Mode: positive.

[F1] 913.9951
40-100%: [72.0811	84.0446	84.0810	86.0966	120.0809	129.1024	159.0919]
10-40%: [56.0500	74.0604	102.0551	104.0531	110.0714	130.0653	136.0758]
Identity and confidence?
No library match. No confident formula. RT 120 s.

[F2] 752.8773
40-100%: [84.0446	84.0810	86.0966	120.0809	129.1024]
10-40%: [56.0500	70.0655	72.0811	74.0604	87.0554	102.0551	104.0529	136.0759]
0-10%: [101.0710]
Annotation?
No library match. No confident formula. RT 121 s.

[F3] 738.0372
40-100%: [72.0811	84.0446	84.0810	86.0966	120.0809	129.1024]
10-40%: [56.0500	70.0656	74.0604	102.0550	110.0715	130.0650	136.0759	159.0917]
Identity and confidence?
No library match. No confident formula. RT 121 s.

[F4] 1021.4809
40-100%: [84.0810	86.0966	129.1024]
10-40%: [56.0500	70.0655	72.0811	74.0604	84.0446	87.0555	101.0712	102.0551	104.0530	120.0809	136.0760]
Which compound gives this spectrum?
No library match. No confident formula. RT 121 s.

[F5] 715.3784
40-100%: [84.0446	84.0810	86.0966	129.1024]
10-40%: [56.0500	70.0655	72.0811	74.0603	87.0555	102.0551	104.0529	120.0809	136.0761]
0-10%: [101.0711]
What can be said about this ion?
Ion formula probably C34H51N8O9+. The call may need more than this one scan. RT 122 s.
Peaks: 136.0761 C8H10NO+; 129.1024 C6H13N2O+; 120.0809 C8H10N+; 102.0551 C4H8NO2+; 101.0711 C4H9N2O+; 87.0555 C3H7N2O+; 86.0966 C5H12N+; 84.0810 C5H10N+; 84.0446 C4H6NO+; 74.0603 C3H8NO+; 72.0811 C4H10N+; 70.0655 C4H8N+; 56.0500 C3H6N+

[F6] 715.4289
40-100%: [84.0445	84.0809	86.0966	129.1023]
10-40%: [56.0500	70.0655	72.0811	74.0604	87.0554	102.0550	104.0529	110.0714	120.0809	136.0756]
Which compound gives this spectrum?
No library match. No confident formula. RT 122 s.

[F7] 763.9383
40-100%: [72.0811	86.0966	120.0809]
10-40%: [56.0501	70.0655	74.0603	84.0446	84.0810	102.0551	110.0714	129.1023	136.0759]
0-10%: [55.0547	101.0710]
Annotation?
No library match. No confident formula. RT 122 s.

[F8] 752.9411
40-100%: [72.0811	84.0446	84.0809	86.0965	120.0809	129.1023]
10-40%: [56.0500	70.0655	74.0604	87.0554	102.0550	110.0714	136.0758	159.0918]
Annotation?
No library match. No confident formula. RT 123 s.
